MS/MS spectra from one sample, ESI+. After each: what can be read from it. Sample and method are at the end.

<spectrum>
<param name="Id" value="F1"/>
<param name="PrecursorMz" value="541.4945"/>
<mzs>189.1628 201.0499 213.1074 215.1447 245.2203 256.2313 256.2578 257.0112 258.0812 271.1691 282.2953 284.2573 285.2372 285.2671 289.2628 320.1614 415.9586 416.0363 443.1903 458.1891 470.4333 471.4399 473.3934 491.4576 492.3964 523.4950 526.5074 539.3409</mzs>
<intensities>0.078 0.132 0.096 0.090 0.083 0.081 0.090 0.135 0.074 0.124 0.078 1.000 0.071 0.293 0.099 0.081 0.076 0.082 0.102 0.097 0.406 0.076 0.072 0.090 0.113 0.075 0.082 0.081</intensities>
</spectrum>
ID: Ranked ion formulas (unconfirmed): C32H65N2O4+ 0.38. RT = 10.7 min

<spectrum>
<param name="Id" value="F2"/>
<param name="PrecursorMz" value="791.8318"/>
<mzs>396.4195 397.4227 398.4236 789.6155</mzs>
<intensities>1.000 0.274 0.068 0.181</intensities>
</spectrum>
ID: Tentative composition C52H107N2O2+. RT = 10.8 min.
Peaks:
  396.4195 = C26H54NO+

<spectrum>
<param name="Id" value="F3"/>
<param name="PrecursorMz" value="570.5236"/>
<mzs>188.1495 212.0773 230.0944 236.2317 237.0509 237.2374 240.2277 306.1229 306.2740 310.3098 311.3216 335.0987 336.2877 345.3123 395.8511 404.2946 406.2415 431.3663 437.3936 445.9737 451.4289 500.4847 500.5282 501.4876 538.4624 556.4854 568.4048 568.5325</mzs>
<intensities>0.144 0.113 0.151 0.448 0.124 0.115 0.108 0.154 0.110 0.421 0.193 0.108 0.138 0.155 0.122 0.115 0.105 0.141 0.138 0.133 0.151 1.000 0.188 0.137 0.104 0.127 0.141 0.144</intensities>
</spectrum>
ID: Tentative composition C38H68NO2+. Some main peaks are unassigned, so the spectrum may be mixed. RT = 10.9 min

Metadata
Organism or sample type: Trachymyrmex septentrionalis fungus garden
Instrument: maXis
Sample metadata: material: fungus garden; extract: dichloromethane/methanol; method: C18 reversed phase, ESI, maXis Q-TOF
Project: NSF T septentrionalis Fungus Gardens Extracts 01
